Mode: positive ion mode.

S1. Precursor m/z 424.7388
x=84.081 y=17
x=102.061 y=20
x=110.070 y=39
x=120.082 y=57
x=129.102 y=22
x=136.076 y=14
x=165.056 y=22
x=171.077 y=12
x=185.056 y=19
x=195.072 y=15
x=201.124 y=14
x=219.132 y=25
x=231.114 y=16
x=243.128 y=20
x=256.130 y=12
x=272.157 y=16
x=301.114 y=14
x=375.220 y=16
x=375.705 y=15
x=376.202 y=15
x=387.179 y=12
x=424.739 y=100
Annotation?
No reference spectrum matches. No confident formula. Fragments with one fitting formula: 136.076 C8H10NO+, 129.102 C6H13N2O+. tR 171 s.

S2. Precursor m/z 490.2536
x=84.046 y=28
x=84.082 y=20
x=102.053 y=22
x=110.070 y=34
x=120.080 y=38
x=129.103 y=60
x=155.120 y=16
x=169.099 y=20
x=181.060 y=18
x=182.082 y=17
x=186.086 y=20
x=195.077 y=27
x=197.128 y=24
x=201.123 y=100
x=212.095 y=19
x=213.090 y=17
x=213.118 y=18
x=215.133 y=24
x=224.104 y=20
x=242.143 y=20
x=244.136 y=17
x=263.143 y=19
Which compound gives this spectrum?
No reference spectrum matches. No confident formula. Fragments with one fitting formula: 120.080 C8H10N+. tR 176 s.

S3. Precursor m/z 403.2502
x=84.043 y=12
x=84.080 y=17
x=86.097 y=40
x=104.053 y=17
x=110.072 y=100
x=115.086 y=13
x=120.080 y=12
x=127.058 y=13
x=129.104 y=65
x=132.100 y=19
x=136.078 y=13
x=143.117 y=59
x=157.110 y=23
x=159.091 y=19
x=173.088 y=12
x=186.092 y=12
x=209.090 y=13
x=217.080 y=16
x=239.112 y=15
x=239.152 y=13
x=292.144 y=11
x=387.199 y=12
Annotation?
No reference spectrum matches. No confident formula. Fragments with one fitting formula: 159.091 C10H11N2+, 120.080 C8H10N+, 115.086 C5H11N2O+, 84.080 C5H10N+. tR 177 s.

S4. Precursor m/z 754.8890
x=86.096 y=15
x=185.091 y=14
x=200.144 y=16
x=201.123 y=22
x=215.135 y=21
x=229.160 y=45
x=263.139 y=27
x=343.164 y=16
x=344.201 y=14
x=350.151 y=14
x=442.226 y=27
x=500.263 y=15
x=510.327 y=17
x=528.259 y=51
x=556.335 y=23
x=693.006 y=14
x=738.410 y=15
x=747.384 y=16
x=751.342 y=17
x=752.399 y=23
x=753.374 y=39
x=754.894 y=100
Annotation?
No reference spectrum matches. No confident formula. Fragments with one fitting formula: 86.096 C5H12N+. tR 252 s.

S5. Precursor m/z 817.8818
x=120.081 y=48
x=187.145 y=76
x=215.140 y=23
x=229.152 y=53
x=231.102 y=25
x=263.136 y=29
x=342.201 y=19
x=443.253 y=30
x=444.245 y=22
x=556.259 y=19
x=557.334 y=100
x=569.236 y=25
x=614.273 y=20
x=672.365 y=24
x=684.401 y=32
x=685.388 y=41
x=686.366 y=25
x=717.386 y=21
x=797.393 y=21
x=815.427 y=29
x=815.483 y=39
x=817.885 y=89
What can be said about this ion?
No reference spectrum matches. No confident formula. Fragments with one fitting formula: 120.081 C8H10N+. tR 268 s.

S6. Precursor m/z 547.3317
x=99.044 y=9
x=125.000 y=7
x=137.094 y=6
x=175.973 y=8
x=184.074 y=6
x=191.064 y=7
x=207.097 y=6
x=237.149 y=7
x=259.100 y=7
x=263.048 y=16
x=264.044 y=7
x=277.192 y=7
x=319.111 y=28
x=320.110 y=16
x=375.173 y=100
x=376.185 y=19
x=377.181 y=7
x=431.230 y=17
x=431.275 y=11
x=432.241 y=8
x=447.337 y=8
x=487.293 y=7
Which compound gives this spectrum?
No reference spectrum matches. No confident formula. Fragments with one fitting formula: 99.044 C5H7O2+. tR 497 s.

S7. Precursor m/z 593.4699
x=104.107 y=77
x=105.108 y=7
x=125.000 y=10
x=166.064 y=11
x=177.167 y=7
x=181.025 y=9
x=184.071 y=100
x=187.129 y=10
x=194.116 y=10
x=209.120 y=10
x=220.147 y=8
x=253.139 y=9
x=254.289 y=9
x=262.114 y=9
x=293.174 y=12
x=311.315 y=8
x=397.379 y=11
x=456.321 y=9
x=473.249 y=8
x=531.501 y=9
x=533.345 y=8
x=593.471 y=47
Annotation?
Tentative composition C32H67NO6P+. The selected precursor is its M+1 isotope peak. tR 628 s.

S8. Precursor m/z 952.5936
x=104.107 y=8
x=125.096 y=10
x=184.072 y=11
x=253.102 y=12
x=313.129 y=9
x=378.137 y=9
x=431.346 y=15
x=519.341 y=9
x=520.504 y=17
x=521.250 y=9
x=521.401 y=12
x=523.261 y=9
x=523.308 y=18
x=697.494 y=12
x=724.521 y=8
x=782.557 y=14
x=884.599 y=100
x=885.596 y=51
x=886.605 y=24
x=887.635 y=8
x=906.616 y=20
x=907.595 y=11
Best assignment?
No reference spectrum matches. No confident formula. Fragments with one fitting formula: 125.096 C8H13O+, 104.107 C5H14NO+. tR 665 s.

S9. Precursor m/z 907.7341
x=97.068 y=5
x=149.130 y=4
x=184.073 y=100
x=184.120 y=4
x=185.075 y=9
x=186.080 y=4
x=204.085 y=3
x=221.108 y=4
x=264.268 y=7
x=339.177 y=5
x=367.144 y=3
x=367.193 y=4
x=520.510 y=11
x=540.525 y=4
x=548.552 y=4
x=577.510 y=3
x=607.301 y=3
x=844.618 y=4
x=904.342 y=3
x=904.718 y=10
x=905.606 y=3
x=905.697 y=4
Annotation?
Probably PC O-46:5, C54H100NO7P, as [M+H]+. The selected precursor is its M+1 isotope peak. (p = 0.77). tR 684 s.

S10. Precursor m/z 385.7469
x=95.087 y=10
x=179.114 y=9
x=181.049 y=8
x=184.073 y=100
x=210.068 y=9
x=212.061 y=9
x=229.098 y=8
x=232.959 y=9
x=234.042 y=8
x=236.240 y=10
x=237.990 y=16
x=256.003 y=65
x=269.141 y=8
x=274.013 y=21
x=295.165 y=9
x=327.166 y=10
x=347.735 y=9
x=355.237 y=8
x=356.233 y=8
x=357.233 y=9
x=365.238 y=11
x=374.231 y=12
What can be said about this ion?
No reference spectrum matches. No confident formula. tR 801 s.

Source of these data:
Species: Homo sapiens
Mass spectrometer: maXis
Extract: ethyl acetate and methanol
Method: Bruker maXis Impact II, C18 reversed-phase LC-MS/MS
Clinical group: cystic fibrosis
Material: sputum
Dataset: Longitudinal CF Sputum Samples
Tags: Cystic Fibrosis
Accession: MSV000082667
